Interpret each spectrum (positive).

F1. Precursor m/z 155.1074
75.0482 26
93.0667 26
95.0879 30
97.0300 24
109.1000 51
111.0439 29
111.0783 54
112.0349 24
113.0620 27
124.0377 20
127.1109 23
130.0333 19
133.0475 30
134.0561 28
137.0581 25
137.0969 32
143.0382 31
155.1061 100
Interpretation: Ion formula C9H15O2+; adduct and structure open. RT = 2.3 min

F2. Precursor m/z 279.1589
85.1016 7 C6H13+
99.0477 7
110.1011 7
124.0754 7
139.1139 8
149.0238 100 C8H5O3+
149.0671 7
150.0266 12
155.0669 7
179.1438 11 C12H19O+
194.0749 9
205.0875 13
217.1146 8
219.0963 15
220.0537 7
236.1628 7
250.1107 7
261.0659 8
Interpretation: [M+H]+ of C16H22O4; a weak lead is Dibutyl phthalate, CCCCOC(=O)c1ccccc1C(=O)OCCCC or something close to it. Class: Benzene and substituted derivatives. Estimated probability 0.52. RT = 2.3 min.
Candidates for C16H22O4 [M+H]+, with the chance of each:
Dibutyl phthalate, CCCCOC(=O)c1ccccc1C(=O)OCCCC 24%
Butyl isobutyl phthalate, CCCCOC(=O)c1ccccc1C(=O)OCC(C)C 7%
other 69%

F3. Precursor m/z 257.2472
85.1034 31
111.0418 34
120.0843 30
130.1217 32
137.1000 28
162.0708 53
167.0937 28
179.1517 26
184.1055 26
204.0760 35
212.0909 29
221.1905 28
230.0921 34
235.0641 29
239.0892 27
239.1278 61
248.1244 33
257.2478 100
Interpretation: Ion formula probably C16H33O2+. Much of the strong signal is not assigned to this ion. RT = 2.2 min

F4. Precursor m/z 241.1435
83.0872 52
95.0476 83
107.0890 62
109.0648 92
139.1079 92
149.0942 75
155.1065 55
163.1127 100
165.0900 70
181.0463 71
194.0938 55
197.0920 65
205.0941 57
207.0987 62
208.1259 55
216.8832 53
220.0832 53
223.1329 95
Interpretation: Ion formula probably C13H21O4+. Much of the strong signal is not assigned to this ion. RT = 2.3 min

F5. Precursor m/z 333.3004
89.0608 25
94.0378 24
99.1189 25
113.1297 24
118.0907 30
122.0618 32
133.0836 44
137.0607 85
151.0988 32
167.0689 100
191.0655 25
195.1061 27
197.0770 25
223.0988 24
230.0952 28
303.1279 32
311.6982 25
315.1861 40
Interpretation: Ion formula probably C19H41O4+. Much of the strong signal is not assigned to this ion. RT = 2.3 min

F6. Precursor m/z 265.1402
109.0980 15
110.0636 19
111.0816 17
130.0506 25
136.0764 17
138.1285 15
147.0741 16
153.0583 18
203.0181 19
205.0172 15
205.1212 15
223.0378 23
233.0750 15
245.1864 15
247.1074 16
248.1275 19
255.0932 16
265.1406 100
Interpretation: Ion formula probably C13H22NaO4+. Another ion of the same compound would help confirm this. Much of the strong signal is not assigned to this ion. RT = 2.3 min

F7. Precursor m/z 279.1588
109.0289 10 C6H5O2+
121.0426 11
125.1272 9
131.0692 11
133.0535 9
149.0235 100 C8H5O3+
167.0282 11
171.1046 18
192.0855 8
195.0422 12
202.1043 10
205.0856 17 C12H13O3+ loss of C4H10O
228.0341 11
237.1077 10
245.1149 11
247.0328 10
248.0900 8
268.0726 9
Interpretation: [M+H]+ of C16H22O4; a weak lead is Dibutyl phthalate, CCCCOC(=O)c1ccccc1C(=O)OCCCC or something close to it. Class: Benzene and substituted derivatives. Estimated probability 0.52. RT = 2.3 min.
Candidates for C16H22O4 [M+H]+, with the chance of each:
Dibutyl phthalate, CCCCOC(=O)c1ccccc1C(=O)OCCCC 24%
other 76%

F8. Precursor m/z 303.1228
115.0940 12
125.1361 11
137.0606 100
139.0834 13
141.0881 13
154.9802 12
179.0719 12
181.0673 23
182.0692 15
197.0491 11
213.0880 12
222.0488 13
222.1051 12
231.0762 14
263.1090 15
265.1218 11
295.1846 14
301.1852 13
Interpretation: Ion formula probably C17H19O5+. Much of the strong signal is not assigned to this ion. RT = 2.3 min

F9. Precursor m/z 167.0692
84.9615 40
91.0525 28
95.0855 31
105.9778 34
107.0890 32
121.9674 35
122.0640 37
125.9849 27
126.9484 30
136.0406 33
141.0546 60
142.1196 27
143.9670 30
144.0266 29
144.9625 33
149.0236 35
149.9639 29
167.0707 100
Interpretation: Fragments with one fitting formula: 95.0855 C7H11+. No confident formula. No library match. RT = 2.3 min

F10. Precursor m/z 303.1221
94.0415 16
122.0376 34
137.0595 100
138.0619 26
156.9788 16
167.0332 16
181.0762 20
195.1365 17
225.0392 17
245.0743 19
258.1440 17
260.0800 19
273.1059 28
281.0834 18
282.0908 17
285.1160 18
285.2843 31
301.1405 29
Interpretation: Ion formula probably C17H19O5+. Much of the strong signal is not assigned to this ion. RT = 2.4 min

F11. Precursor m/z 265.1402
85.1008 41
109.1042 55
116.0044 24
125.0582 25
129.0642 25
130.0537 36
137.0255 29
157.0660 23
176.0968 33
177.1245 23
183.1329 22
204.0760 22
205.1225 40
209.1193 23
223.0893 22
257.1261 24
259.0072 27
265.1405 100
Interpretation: Ion formula probably C13H22NaO4+. Another ion of the same compound would help confirm this. Much of the strong signal is not assigned to this ion. RT = 2.3 min

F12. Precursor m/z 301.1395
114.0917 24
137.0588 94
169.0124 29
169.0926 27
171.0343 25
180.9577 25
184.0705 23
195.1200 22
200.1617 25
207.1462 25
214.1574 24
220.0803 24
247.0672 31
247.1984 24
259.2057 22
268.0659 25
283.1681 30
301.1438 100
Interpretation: Fragments with one fitting formula: 114.0917 C6H12NO+. No confident formula. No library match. RT = 2.3 min

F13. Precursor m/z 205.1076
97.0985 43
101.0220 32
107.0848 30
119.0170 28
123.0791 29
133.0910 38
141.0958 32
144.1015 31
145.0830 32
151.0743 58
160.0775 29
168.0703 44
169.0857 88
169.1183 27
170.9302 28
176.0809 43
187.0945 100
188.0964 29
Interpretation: Ion formula C9H17O5+; adduct and structure open. Much of the strong signal is not assigned to this ion. RT = 2.4 min

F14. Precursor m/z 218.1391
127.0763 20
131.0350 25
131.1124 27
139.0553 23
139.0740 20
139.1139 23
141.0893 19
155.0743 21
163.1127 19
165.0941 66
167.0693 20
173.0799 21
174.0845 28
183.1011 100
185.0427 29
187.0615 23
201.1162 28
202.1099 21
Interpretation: Ion formula C10H20NO4+; adduct and structure open. Much of the strong signal is not assigned to this ion. RT = 2.3 min

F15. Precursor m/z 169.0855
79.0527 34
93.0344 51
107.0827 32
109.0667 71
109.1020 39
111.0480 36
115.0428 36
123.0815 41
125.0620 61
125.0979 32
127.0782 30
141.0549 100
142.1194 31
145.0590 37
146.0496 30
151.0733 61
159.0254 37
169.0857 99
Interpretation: Ion formula probably C9H13O3+. RT = 2.4 min

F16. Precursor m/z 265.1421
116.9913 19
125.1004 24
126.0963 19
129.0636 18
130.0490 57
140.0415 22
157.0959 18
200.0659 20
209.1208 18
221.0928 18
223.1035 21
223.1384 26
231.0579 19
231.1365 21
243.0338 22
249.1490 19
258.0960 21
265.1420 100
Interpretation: Ion formula probably C15H21O4+. This scan alone may not settle the call. Much of the strong signal is not assigned to this ion. RT = 2.4 min

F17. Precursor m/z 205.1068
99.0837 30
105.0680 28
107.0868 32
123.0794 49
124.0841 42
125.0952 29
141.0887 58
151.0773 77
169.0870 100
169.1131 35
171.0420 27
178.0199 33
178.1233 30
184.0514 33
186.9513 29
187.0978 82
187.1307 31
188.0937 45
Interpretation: Ion formula probably C9H17O5+. Much of the strong signal is not assigned to this ion. RT = 2.4 min

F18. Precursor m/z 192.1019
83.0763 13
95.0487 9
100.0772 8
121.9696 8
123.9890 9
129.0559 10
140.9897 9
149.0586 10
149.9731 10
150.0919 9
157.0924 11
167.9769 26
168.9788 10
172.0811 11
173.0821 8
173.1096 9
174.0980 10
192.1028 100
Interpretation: Ion formula probably C11H14NO2+. RT = 2.3 min

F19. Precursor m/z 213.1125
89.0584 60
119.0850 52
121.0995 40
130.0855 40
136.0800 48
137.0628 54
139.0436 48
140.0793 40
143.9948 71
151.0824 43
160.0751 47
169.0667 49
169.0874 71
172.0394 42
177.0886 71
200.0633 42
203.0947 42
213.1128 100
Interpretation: Ion formula probably C11H17O4+. Much of the strong signal is not assigned to this ion. RT = 2.3 min

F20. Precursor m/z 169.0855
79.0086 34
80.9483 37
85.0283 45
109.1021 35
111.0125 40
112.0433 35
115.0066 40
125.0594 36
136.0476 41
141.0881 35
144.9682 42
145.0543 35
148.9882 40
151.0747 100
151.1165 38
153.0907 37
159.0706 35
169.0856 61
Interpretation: Ion formula probably C9H13O3+. Much of the strong signal is not assigned to this ion. RT = 2.3 min

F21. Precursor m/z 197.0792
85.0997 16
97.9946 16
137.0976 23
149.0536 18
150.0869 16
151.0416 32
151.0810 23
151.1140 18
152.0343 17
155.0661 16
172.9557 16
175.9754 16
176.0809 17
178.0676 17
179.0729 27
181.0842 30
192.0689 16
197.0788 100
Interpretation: Ion formula C8H14NaO4+; adduct and structure open. Another ion of the same compound would help confirm this. Much of the strong signal is not assigned to this ion. RT = 2.4 min

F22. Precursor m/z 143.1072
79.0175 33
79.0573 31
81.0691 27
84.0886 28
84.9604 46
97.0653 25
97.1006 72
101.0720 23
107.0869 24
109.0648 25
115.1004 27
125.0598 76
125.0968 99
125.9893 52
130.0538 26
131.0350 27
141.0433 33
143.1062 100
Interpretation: Ion formula C8H15O2+; adduct and structure open. Much of the strong signal is not assigned to this ion. RT = 2.3 min

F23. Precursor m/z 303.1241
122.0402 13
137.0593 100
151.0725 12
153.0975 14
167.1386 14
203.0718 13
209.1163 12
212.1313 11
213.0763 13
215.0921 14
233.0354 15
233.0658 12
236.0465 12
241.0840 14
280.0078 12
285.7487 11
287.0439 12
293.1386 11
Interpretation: Ion formula probably C17H19O5+. RT = 2.4 min

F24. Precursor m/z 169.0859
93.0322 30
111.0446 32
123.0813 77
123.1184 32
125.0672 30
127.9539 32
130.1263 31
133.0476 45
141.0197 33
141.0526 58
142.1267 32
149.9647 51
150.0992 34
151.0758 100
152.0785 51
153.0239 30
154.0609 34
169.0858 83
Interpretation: Ion C9H13O3+, likely [M+H]+ of C9H12O3; structure open. RT = 2.3 min

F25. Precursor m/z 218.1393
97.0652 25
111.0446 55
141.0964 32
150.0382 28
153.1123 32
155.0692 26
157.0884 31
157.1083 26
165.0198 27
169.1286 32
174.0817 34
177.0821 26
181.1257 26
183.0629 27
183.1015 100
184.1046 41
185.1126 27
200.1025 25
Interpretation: Ion formula probably C10H20NO4+. Much of the strong signal is not assigned to this ion. RT = 2.4 min

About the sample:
Listed for the study as a whole: Homo sapiens, environmental samples
Instrument: maXis
Preparation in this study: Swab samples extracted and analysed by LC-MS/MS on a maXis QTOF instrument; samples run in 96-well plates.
Material: house wall surface
Study: Amazon skin and environmental samples
Repository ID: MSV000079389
